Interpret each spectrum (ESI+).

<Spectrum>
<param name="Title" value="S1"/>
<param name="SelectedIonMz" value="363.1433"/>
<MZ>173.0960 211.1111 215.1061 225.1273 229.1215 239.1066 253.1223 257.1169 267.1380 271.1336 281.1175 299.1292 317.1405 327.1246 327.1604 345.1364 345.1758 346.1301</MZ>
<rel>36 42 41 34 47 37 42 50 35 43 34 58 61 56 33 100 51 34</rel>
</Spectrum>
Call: C19H23O7+; most likely C19H22O7 as [M+H]+. No structure assigned. Confidence 0.92. Eluted at 249 s.
Peaks: 299.1292: C18H19O4+; 281.1175: C18H17O3+; 271.1336: C17H19O3+; 267.1380: C18H19O2+; 257.1169: C16H17O3+; 253.1223: C17H17O2+; 239.1066: C16H15O2+; 225.1273: C16H17O+; 215.1061: C14H15O2+; 211.1111: C15H15O+; 173.0960: C12H13O+
Possible structures for C19H22O7 [M+H]+ (probability): Nagilactone C, CC(C)c1oc(=O)cc2c1C(O)C1OC(=O)C3(C)C(O)C4OC4C2(C)C13 0.18; CC(CO)C1OC(=O)C=C2C3(C)CC4OC4C4(C)C(=O)OC(C34)C3OC213 0.04; Diosbulbin C, CC12CC(c3ccoc3)OC13CC(OC3=O)C1C(C(=O)O)CC(O)CC12 0.03; other 0.75

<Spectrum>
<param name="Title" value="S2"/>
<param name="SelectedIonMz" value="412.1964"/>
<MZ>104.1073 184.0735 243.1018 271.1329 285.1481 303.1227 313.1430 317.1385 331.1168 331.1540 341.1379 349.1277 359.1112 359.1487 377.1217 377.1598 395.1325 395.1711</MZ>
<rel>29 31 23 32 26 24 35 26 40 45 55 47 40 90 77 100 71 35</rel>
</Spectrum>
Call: Mass differences fit NH3 to 395.1711, H2O + NH3 to 377.1598. Fragments with one fitting formula: 104.1073 C5H14NO+. No formula scored well. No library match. Eluted at 250 s.

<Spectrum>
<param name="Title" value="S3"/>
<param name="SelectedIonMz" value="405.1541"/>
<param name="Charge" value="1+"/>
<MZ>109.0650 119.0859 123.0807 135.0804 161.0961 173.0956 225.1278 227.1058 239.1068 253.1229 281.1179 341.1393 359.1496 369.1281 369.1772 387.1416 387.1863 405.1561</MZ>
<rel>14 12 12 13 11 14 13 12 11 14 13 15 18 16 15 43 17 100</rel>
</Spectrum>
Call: The ion is C21H25O8+. Confidence 0.97. Eluted at 259 s.
Peaks: 405.1561: C21H25O8+ precursor; 359.1496: C20H23O6+; 341.1393: C20H21O5+; 281.1179: C18H17O3+; 253.1229: C17H17O2+; 239.1068: C16H15O2+; 225.1278: C16H17O+; 173.0956: C12H13O+; 161.0961: C11H13O+; 135.0804: C9H11O+; 123.0807: C8H11O+; 119.0859: C9H11+; 109.0650: C7H9O+

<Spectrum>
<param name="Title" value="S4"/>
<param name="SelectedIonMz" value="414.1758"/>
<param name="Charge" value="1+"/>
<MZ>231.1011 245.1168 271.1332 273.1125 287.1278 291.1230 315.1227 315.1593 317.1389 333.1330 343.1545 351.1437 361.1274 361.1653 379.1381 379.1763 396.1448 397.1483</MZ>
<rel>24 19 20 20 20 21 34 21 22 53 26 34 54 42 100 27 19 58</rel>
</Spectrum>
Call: C19H28NO9+; most likely C19H24O9 as [M+NH4]+. No structure assigned. Confidence 0.94. Eluted at 263 s.
Peaks: 351.1437: C18H23O7+; 333.1330: C18H21O6+; 317.1389: C18H21O5+; 315.1227: C18H19O5+; 291.1230: C16H19O5+; 287.1278: C17H19O4+; 273.1125: C16H17O4+; 271.1332: C17H19O3+; 245.1168: C15H17O3+; 231.1011: C14H15O3+

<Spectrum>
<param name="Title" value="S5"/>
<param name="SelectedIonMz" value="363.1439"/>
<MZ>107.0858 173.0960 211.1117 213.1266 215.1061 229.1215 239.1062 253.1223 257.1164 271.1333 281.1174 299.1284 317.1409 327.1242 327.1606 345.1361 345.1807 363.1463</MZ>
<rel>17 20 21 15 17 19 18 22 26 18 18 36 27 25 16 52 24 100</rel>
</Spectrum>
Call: C19H23O7+; most likely C19H22O7 as [M+H]+. No structure assigned. Confidence 0.92. Eluted at 257 s.
Peaks: 363.1463: C19H23O7+ precursor; 327.1242: C19H19O5+; 299.1284: C18H19O4+; 281.1174: C18H17O3+; 271.1333: C17H19O3+; 253.1223: C17H17O2+; 239.1062: C16H15O2+; 215.1061: C14H15O2+; 211.1117: C15H15O+; 173.0960: C12H13O+; 107.0858: C8H11+
Possible structures for C19H22O7 [M+H]+ (probability): Nagilactone C, CC(C)c1oc(=O)cc2c1C(O)C1OC(=O)C3(C)C(O)C4OC4C2(C)C13 0.12; other 0.88

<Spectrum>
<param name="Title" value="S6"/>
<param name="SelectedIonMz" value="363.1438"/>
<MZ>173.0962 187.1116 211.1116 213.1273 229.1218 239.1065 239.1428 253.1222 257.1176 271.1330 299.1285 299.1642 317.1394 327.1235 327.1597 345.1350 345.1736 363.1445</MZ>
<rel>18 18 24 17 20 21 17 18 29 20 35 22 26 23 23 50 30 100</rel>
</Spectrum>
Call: C19H23O7+; most likely C19H22O7 as [M+H]+. No structure assigned. Confidence 0.86. Eluted at 271 s.
Peaks: 363.1445: C19H23O7+ precursor; 327.1235: C19H19O5+; 317.1394: C18H21O5+; 299.1285: C18H19O4+; 271.1330: C17H19O3+; 257.1176: C16H17O3+; 253.1222: C17H17O2+; 239.1428: C17H19O+; 239.1065: C16H15O2+; 229.1218: C15H17O2+; 213.1273: C15H17O+; 211.1116: C15H15O+; 187.1116: C13H15O+; 173.0962: C12H13O+

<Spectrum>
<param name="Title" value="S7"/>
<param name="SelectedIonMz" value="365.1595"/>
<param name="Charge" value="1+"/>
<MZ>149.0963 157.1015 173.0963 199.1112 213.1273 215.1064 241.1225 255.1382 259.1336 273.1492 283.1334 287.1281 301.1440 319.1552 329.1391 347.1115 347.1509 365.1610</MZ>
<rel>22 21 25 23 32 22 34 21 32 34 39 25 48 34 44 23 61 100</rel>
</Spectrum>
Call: C19H25O7+; most likely C19H24O7 as [M+H]+. No structure assigned. Confidence 0.87. Eluted at 268 s.
Peaks: 365.1610: C19H25O7+ precursor; 329.1391: C19H21O5+; 319.1552: C18H23O5+; 301.1440: C18H21O4+; 287.1281: C17H19O4+; 283.1334: C18H19O3+; 273.1492: C17H21O3+; 259.1336: C16H19O3+; 255.1382: C17H19O2+; 241.1225: C16H17O2+; 215.1064: C14H15O2+; 213.1273: C15H17O+; 199.1112: C14H15O+; 173.0963: C12H13O+; 157.1015: C12H13+; 149.0963: C10H13O+

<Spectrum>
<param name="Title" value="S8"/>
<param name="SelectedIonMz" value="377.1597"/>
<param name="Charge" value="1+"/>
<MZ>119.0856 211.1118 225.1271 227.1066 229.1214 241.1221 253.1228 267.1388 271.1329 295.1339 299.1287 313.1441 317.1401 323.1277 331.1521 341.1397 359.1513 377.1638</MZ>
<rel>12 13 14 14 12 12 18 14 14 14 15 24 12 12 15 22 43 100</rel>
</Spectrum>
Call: Mass differences fit 2 H2O to 341.1397, 3 H2O to 323.1277, C2H4O2 to 317.1401, CH2O2 + H2O to 313.1441. Fragments with one fitting formula: 119.0856 C9H11+. No formula scored well. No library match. Eluted at 260 s.

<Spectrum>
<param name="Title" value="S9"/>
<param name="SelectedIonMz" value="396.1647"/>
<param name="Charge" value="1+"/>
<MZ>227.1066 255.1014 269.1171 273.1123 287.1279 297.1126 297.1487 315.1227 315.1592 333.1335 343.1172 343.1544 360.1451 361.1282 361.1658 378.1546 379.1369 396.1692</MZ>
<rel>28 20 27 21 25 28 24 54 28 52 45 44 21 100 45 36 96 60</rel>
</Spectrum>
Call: Mass differences fit H2O to 378.1546, H2O + NH3 to 361.1282, 2 H2O to 360.1451. No formula scored well. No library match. Eluted at 254 s.

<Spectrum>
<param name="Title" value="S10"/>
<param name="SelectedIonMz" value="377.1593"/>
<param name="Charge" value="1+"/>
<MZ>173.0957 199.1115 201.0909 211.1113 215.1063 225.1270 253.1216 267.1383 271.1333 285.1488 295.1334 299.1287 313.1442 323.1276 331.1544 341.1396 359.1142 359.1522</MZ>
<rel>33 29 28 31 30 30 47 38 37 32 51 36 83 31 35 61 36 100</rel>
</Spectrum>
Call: Mass differences fit 2 H2O to 341.1396, CH2O2 to 331.1544, 3 H2O to 323.1276, CH2O2 + H2O to 313.1442. No formula scored well. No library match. Eluted at 253 s.

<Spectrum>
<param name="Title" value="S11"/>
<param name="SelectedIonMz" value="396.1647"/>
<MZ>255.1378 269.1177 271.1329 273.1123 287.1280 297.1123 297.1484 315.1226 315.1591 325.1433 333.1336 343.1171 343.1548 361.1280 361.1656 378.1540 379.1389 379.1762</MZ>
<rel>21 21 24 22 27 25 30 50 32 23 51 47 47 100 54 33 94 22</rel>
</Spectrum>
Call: C19H26NO8+; most likely C19H22O8 as [M+NH4]+. No structure assigned. Confidence 0.89. Eluted at 261 s.
Peaks: 379.1389: C19H23O8+; 361.1280: C19H21O7+; 333.1336: C18H21O6+; 315.1226: C18H19O5+; 297.1123: C18H17O4+; 287.1280: C17H19O4+; 273.1123: C16H17O4+; 271.1329: C17H19O3+; 269.1177: C17H17O3+; 255.1378: C17H19O2+

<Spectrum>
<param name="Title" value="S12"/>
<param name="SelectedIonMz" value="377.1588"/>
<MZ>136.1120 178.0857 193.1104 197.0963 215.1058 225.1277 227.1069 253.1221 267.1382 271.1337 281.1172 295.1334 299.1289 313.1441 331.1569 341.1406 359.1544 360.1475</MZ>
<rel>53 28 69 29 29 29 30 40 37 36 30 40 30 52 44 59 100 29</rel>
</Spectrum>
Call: C20H25O7+; most likely C20H24O7 as [M+H]+. No structure assigned. Confidence 0.93. Eluted at 247 s.
Peaks: 313.1441: C19H21O4+; 299.1289: C18H19O4+; 295.1334: C19H19O3+; 281.1172: C18H17O3+; 271.1337: C17H19O3+; 267.1382: C18H19O2+; 253.1221: C17H17O2+; 227.1069: C15H15O2+; 225.1277: C16H17O+; 197.0963: C14H13O+

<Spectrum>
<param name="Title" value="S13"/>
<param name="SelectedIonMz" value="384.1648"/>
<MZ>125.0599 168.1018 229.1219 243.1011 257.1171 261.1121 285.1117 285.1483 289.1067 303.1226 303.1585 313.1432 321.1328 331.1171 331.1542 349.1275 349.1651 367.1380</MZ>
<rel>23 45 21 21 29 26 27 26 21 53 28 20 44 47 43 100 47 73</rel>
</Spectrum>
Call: The ion is C18H26NO8+. Confidence 1.00. Eluted at 256 s.
Peaks: 303.1226: C17H19O5+; 289.1067: C16H17O5+; 285.1117: C17H17O4+; 261.1121: C15H17O4+; 257.1171: C16H17O3+; 243.1011: C15H15O3+; 229.1219: C15H17O2+; 168.1018: C9H14NO2+; 125.0599: C7H9O2+

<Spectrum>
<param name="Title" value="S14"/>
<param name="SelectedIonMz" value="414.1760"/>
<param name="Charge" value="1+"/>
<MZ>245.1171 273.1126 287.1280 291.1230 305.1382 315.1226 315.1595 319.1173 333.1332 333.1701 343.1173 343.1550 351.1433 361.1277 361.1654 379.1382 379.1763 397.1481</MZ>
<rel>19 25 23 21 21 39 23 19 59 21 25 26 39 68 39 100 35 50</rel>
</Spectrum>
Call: C19H28NO9+; most likely C19H24O9 as [M+NH4]+. No structure assigned. Confidence 0.95. Eluted at 257 s.
Peaks: 343.1173: C19H19O6+; 333.1332: C18H21O6+; 319.1173: C17H19O6+; 315.1226: C18H19O5+; 305.1382: C17H21O5+; 291.1230: C16H19O5+; 287.1280: C17H19O4+; 273.1126: C16H17O4+; 245.1171: C15H17O3+

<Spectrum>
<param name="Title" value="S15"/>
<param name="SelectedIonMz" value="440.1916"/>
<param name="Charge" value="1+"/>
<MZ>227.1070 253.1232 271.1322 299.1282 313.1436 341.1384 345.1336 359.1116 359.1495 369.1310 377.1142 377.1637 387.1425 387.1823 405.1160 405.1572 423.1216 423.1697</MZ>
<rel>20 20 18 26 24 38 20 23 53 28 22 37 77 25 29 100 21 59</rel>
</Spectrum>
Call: The ion is C21H30NO9+. This scan alone may not settle the call. Eluted at 255 s.

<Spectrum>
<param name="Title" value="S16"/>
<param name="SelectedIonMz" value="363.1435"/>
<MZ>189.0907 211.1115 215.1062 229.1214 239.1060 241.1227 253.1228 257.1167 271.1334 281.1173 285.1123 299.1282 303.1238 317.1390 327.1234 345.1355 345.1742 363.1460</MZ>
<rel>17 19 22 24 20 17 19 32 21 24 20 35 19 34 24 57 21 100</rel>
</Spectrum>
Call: C19H23O7+; most likely C19H22O7 as [M+H]+. No structure assigned. Confidence 0.91. Eluted at 263 s.
Peaks: 363.1460: C19H23O7+ precursor; 327.1234: C19H19O5+; 317.1390: C18H21O5+; 303.1238: C17H19O5+; 299.1282: C18H19O4+; 285.1123: C17H17O4+; 281.1173: C18H17O3+; 271.1334: C17H19O3+; 257.1167: C16H17O3+; 253.1228: C17H17O2+; 241.1227: C16H17O2+; 215.1062: C14H15O2+; 211.1115: C15H15O+; 189.0907: C12H13O2+
Possible structures for C19H22O7 [M+H]+ (probability): Nagilactone C, CC(C)c1oc(=O)cc2c1C(O)C1OC(=O)C3(C)C(O)C4OC4C2(C)C13 0.12; other 0.88

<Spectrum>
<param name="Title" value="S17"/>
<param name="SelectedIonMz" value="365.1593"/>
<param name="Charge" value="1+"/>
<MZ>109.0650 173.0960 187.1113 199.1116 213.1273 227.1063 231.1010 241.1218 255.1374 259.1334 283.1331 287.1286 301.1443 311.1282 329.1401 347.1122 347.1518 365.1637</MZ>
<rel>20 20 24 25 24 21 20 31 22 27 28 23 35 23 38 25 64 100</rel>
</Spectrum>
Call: Mass differences fit 2 H2O to 329.1401, 3 H2O to 311.1282, CH2O2 + H2O to 301.1443. Fragments with one fitting formula: 173.0960 C12H13O+, 109.0650 C7H9O+. No formula scored well. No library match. Eluted at 248 s.

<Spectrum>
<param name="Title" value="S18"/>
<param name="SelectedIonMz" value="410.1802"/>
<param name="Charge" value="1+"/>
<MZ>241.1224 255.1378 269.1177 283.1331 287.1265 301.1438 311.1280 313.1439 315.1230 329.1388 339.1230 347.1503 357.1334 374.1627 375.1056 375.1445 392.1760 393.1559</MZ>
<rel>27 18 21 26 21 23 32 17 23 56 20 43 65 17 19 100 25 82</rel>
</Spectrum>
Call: Mass differences fit H2O + NH3 to 375.1445. Candidate ion formulas, none certain: C20H28NO8+ (76% of fragment height). If right, neutral C20H24O8, [M+NH4]+. Assuming C20H28NO8+: fragment formulas: 393.1559 C20H25O8+, 375.1445 C20H23O7+, 357.1334 C20H21O6+, 347.1503 C19H23O6+, 339.1230 C20H19O5+, 329.1388 C19H21O5+, 315.1230 C18H19O5+, 313.1439 C19H21O4+, 311.1280 C19H19O4+, 301.1438 C18H21O4+, 283.1331 C18H19O3+, 269.1177 C17H17O3+, 255.1378 C17H19O2+, 241.1224 C16H17O2+. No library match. Eluted at 257 s.

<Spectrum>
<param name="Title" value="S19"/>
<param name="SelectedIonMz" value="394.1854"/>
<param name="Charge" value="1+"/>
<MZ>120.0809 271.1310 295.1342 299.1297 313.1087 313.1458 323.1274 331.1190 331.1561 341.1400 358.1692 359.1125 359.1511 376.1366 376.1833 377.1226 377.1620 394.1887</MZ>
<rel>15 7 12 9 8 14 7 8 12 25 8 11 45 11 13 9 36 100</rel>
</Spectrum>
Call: The ion is C20H28NO7+. Eluted at 272 s.

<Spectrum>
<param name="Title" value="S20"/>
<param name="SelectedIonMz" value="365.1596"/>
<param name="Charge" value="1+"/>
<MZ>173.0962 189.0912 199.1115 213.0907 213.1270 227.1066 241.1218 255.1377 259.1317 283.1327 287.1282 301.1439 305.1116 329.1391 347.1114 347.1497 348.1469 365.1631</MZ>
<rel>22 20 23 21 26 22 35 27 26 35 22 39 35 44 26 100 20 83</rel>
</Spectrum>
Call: Mass differences fit H2O to 347.1497, 2 H2O to 329.1391, CH2O2 + H2O to 301.1439. Candidate ion formulas, none certain: C19H25O7+ (58% of fragment height). If right, neutral C19H24O7, [M+H]+. Assuming C19H25O7+: main product ions: 347.1497 C19H23O6+, 329.1391 C19H21O5+, 301.1439 C18H21O4+, 287.1282 C17H19O4+, 283.1327 C18H19O3+, 255.1377 C17H19O2+, 241.1218 C16H17O2+, 227.1066 C15H15O2+, 213.1270 C15H17O+, 213.0907 C14H13O2+, 199.1115 C14H15O+, 189.0912 C12H13O2+, 173.0962 C12H13O+. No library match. Eluted at 254 s.

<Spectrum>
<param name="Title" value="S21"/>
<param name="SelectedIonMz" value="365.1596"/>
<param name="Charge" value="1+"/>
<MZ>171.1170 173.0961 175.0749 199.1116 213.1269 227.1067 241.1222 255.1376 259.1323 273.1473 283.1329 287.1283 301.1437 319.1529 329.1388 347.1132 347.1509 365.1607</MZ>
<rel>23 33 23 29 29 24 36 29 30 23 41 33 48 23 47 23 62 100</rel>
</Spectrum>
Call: C19H25O7+; most likely C19H24O7 as [M+H]+. No structure assigned. Confidence 0.96. Eluted at 261 s.
Peaks: 365.1607: C19H25O7+ precursor; 329.1388: C19H21O5+; 301.1437: C18H21O4+; 287.1283: C17H19O4+; 283.1329: C18H19O3+; 255.1376: C17H19O2+; 241.1222: C16H17O2+; 227.1067: C15H15O2+; 213.1269: C15H17O+; 199.1116: C14H15O+; 175.0749: C11H11O2+; 173.0961: C12H13O+; 171.1170: C13H15+

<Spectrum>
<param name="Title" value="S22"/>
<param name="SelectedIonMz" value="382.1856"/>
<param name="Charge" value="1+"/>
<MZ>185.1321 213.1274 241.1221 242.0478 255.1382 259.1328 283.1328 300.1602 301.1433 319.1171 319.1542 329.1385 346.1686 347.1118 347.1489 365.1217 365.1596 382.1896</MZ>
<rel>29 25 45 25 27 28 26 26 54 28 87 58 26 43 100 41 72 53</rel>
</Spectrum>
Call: Mass differences fit NH3 to 365.1596, H2O + NH3 to 347.1489. Candidate ion formulas, none certain: C19H28NO7+ (69% of fragment height). If right, neutral C19H24O7, [M+NH4]+. Assuming C19H28NO7+: peaks explained: 365.1596 C19H25O7+, 347.1489 C19H23O6+, 329.1385 C19H21O5+, 319.1542 C18H23O5+, 301.1433 C18H21O4+, 300.1602 C18H22NO3+, 283.1328 C18H19O3+, 259.1328 C16H19O3+, 255.1382 C17H19O2+, 241.1221 C16H17O2+, 213.1274 C15H17O+, 185.1321 C14H17+. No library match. Eluted at 268 s.

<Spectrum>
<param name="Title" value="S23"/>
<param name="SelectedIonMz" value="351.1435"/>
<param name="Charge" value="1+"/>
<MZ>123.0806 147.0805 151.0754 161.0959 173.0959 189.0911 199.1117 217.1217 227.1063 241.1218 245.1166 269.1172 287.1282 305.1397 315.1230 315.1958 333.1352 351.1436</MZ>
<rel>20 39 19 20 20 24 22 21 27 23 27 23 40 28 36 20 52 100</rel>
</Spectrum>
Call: C18H23O7+; most likely C18H22O7 as [M+H]+. No structure assigned. Confidence 0.84. Eluted at 256 s.
Peaks: 351.1436: C18H23O7+ precursor; 315.1230: C18H19O5+; 305.1397: C17H21O5+; 287.1282: C17H19O4+; 269.1172: C17H17O3+; 241.1218: C16H17O2+; 227.1063: C15H15O2+; 217.1217: C14H17O2+; 199.1117: C14H15O+; 189.0911: C12H13O2+; 173.0959: C12H13O+; 161.0959: C11H13O+; 151.0754: C9H11O2+; 147.0805: C10H11O+; 123.0806: C8H11O+
Possible structures for C18H22O7 [M+H]+ (probability): CCc1oc(=O)cc2c1CC1OC(=O)C3(C)C(O)C(O)C(O)C2(C)C13 0.19; CC1C(=O)OC2CC34C5CC(C(C)(C)C)C3C(=O)OC4(C(=O)O5)C21O 0.07; other 0.74

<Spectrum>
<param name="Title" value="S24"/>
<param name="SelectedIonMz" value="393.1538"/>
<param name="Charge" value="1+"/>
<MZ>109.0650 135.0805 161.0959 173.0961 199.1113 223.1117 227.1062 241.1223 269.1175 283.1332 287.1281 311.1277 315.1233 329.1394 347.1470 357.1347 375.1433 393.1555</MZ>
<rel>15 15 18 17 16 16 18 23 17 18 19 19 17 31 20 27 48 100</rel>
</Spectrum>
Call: C20H25O8+; most likely C20H24O8 as [M+H]+. No structure assigned. Confidence 0.90. Eluted at 250 s.
Peaks: 393.1555: C20H25O8+ precursor; 357.1347: C20H21O6+; 329.1394: C19H21O5+; 315.1233: C18H19O5+; 311.1277: C19H19O4+; 287.1281: C17H19O4+; 283.1332: C18H19O3+; 269.1175: C17H17O3+; 241.1223: C16H17O2+; 227.1062: C15H15O2+; 223.1117: C16H15O+; 199.1113: C14H15O+; 173.0961: C12H13O+; 161.0959: C11H13O+; 135.0805: C9H11O+; 109.0650: C7H9O+

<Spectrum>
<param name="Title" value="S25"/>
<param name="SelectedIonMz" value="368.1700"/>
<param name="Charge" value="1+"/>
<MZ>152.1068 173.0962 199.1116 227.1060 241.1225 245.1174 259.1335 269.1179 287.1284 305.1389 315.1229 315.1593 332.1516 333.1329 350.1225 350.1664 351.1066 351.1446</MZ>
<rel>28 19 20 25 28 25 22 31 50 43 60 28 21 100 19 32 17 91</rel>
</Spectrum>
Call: Mass differences fit NH3 to 351.1446, H2O + NH3 to 333.1329. Candidate ion formulas, none certain: C18H26NO7+ (74% of fragment height). If right, neutral C18H22O7, [M+NH4]+. Assuming C18H26NO7+: main product ions: 351.1446 C18H23O7+, 333.1329 C18H21O6+, 315.1229 C18H19O5+, 305.1389 C17H21O5+, 287.1284 C17H19O4+, 269.1179 C17H17O3+, 259.1335 C16H19O3+, 245.1174 C15H17O3+, 241.1225 C16H17O2+, 199.1116 C14H15O+, 173.0962 C12H13O+, 152.1068 C9H14NO+. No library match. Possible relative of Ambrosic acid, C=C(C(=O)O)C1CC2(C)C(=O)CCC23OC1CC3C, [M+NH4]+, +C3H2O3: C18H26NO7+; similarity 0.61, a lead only. Eluted at 252 s.

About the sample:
Source given for the study: environmental samples
MS platform: Q Exactive
Preparation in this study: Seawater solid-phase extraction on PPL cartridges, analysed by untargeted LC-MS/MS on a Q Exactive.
Extract: PPL solid-phase extraction
Material: coastal sea water DOM
Title: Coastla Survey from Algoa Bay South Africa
